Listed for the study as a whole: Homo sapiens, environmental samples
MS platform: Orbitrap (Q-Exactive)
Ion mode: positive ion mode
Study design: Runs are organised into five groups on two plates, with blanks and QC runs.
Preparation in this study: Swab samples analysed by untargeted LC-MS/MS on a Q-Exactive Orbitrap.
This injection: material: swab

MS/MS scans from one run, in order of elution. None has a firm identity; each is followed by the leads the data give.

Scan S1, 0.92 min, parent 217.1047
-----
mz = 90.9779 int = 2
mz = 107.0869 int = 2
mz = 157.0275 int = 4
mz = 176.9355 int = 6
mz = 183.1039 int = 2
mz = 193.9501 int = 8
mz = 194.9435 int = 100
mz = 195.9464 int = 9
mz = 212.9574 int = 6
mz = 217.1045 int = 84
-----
Reads as inorganic or metal-containing ion. Estimated probability 0.80.

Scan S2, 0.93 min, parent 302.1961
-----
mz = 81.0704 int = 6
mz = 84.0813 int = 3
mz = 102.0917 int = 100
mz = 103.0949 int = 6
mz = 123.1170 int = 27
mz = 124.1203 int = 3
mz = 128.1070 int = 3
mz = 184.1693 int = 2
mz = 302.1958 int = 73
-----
[M+H]+ of C15H27NO5; best candidate, uncertain: CC1(C)CC(OC(=O)CCC(=O)O)CC(C)(C)N1CCO. Estimated probability 0.66.
Annotated peaks: m/z 81.0704 C6H9+; m/z 102.0917 C5H12NO+; m/z 123.1170 C9H15+ (C6H13NO5 lost); m/z 302.1958 C15H28NO5+ precursor
Candidates for C15H27NO5 [M+H]+, with the chance of each: CC1(C)CC(OC(=O)CCC(=O)O)CC(C)(C)N1CCO 0.66; CC1(C)CC(O)CC(C)(C)N1CCOC(=O)CCC(=O)O 0.05; CCON1C(C)(C)CC(OC(=O)CCC(=O)O)CC1(C)C 0.04; CC(O)N1C(C)(C)CC(OC(=O)CCC(=O)O)CC1(C)C 0.03; none of these 0.22

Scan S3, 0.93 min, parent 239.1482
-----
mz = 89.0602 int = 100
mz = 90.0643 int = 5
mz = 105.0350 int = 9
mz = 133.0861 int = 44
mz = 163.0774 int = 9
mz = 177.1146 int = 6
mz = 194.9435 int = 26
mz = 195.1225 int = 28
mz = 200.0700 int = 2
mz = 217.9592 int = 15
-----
[M+H]+ of C10H22O6, probably pentaethylene glycol, OCCOCCOCCOCCOCCO. Class: Organooxygen compounds. Estimated probability 0.77.
Annotated peaks: m/z 89.0602 C4H9O2+ (C6H14O4 lost); m/z 133.0861 C6H13O3+ (C4H10O3 lost); m/z 195.1225 C8H19O5+ (C2H4O lost)
Candidates for C10H22O6 [M+H]+, with the chance of each: pentaethylene glycol, OCCOCCOCCOCCOCCO 0.77; none of these 0.23

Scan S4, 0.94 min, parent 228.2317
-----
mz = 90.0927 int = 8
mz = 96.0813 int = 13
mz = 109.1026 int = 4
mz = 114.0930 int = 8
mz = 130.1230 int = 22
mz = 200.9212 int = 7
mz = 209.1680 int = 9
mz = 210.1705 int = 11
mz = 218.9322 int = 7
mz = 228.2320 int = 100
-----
Best ion formula, uncertain: C14H30NO+. This scan alone may not settle the call.

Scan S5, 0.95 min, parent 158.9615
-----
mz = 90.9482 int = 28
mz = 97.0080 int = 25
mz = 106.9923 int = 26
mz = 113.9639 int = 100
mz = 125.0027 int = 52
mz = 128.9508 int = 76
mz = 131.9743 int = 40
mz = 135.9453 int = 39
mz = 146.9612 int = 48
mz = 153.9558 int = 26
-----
Reads as inorganic or metal-containing ion. Estimated probability 0.80.

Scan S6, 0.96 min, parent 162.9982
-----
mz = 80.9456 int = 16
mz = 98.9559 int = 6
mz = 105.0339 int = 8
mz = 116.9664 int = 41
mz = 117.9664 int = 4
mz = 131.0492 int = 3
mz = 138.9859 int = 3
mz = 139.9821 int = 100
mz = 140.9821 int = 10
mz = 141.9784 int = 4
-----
Reads as inorganic or metal-containing ion. Estimated probability 0.80.

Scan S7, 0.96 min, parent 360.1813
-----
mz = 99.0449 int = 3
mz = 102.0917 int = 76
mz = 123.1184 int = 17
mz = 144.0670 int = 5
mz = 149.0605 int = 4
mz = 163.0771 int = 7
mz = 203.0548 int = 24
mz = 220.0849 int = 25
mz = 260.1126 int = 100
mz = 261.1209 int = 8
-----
Best ion formula, uncertain: C20H26NO5+. This scan alone may not settle the call.

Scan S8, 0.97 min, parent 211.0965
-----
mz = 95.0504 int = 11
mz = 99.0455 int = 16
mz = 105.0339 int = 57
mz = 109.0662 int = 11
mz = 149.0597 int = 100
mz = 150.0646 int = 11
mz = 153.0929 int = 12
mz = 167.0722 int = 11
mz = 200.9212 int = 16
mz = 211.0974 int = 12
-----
Tentatively 2-(2-Hydroxyethoxy)ethyl benzoate, O=C(OCCOCCO)c1ccccc1 or a related isomer (C11H14O4, [M+H]+). Class: Benzene and substituted derivatives. Estimated probability 0.52.
Annotated peaks: m/z 95.0504 C6H7O+ (C5H8O3 lost); m/z 105.0339 C7H5O+ (C4H10O3 lost); m/z 109.0662 C7H9O+ (C4H6O3 lost); m/z 149.0597 C9H9O2+ (C2H6O2 lost); m/z 211.0974 C11H15O4+ precursor
Candidates for C11H14O4 [M+H]+, with the chance of each: 2-(2-Hydroxyethoxy)ethyl benzoate, O=C(OCCOCCO)c1ccccc1 0.42; none of these 0.58
